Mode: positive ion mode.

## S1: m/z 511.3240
163.075 3
177.055 7 C10H9O3+
181.050 15 C9H9O4+
197.084 7
199.055 3
207.068 4
239.132 4
267.158 100
268.160 25
509.259 4
Identity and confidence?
Ion formula C26H48NaO8+; adduct and structure open. A better scan would help confirm this. (p = 0.96). Retention time: 182 s.

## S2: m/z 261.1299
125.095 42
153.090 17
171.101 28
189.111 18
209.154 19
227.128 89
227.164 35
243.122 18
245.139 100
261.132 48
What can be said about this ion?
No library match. Formula: undetermined. Retention time: 183 s.

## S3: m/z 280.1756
125.099 33
179.071 15
189.111 25 C9H17O4+ loss of C3H9NO2
227.059 19
227.128 66 C12H19O4+ loss of 2 H2O + NH3
228.136 21
243.111 19
245.071 17
245.139 100 C12H21O5+ loss of H2O + NH3
246.144 18
Which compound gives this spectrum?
Tentatively the lipid MG 9:1;O2 (C12H22O6, [M+NH4]+). (p = 0.57). Retention time: 187 s.

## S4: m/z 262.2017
105.068 14
127.111 29 C8H15O+
171.103 20
189.112 17 C9H17O4+ loss of C4H11N
191.141 20 C13H19O+ loss of H9NO3
203.037 15
209.153 49 C13H21O2+ loss of 2 H2O + NH3
227.129 29
227.165 100 C13H23O3+ loss of H2O + NH3
245.140 48
What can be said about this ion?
Tentative composition C13H28NO4+. (p = 0.81). Retention time: 181 s.

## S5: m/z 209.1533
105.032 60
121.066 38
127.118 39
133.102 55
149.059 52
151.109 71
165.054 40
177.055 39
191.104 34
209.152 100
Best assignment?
Tentative composition C13H21O2+. A better scan would help confirm this. Some main peaks are unassigned, so the spectrum may be mixed. Retention time: 182 s.

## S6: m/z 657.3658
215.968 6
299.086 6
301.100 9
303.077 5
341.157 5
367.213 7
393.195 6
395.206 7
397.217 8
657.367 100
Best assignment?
Tentative composition C28H58NaO15+. Another ion of the same compound would help confirm this. Retention time: 187 s.

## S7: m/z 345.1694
137.060 63 C8H9O2+
163.075 100 C10H11O2+
164.077 18
181.050 18 C9H9O4+
191.033 32 C10H7O4+
295.133 24 C19H19O3+ loss of CH6O2
301.098 20
319.108 32
327.159 18 C20H23O4+ loss of H2O
343.082 23
Annotation?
Ion formula C20H25O5+; adduct and structure open. (p = 0.99). Retention time: 185 s.
Candidates, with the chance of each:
Secoisolariciresinol, COc1cc(CC(CO)C(CO)Cc2ccc(O)c(OC)c2)ccc1O as [M+H-H2O]+, p=0.30
3,4-Divanillyltetrahydrofuran, COc1cc(CC2COCC2Cc2ccc(O)c(OC)c2)ccc1O as [M+H]+, p=0.08
something else, p=0.62

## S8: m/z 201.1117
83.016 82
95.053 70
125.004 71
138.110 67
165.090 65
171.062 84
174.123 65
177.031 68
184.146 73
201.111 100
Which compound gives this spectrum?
Tentative composition C10H17O4+. A better scan would help confirm this. Some main peaks are unassigned, so the spectrum may be mixed. Retention time: 182 s.

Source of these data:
Sample origin: Homo sapiens
MS platform: maXis (Bruker Daltonics maXis series)
Study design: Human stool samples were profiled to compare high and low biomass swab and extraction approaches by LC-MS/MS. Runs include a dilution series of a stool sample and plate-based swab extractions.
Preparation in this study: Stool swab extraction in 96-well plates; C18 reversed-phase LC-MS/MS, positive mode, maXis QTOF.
This injection: material: human stool
Data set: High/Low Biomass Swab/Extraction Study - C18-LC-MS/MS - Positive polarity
